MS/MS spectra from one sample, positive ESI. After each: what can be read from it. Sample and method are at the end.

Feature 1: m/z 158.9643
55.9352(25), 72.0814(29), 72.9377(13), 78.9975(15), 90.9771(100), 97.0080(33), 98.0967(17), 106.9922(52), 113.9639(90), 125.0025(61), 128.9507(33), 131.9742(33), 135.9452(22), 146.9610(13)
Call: Likely inorganic or metal-containing ion. A better scan would help confirm this. Confidence 0.78. RT = 229 s

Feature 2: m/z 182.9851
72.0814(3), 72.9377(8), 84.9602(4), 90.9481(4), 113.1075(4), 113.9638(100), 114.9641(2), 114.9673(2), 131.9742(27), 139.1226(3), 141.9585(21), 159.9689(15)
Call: Likely inorganic or metal-containing ion. Confidence 0.80. RT = 233 s

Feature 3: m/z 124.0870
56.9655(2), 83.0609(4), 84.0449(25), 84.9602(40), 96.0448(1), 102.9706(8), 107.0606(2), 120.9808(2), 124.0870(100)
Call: Ion formula probably C6H10N3+. May be an in-source fragment. RT = 237 s

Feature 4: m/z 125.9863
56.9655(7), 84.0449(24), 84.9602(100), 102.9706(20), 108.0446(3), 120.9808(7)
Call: Reads as calcium adduct ion (CaC3H4NO2+). Confidence 0.65. RT = 238 s

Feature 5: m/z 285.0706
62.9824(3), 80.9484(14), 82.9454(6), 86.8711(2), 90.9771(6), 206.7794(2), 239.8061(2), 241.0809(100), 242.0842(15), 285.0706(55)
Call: Likely inorganic or metal-containing ion. A better scan would help confirm this. Confidence 0.78. RT = 235 s

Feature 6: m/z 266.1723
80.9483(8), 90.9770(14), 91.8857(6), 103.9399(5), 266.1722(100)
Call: Composition C13H25NNaO3+; not identified further. This ion alone may not settle the call. RT = 229 s

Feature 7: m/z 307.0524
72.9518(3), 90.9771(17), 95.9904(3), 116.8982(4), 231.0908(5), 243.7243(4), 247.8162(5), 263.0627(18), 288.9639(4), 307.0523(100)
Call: Likely inorganic or metal-containing ion. Confidence 0.65. RT = 235 s

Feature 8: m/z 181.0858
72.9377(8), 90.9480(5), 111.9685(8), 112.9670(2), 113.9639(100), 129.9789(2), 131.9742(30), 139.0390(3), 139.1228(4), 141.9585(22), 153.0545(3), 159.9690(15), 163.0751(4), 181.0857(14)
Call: Ion formula probably C10H13O3+. Some main peaks are unassigned, so the spectrum may be mixed. RT = 235 s

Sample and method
Sample origin: Homo sapiens
Mass spectrometer: Q Exactive
Material: blood plasma
Title: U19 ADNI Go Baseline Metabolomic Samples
Keywords: plasma
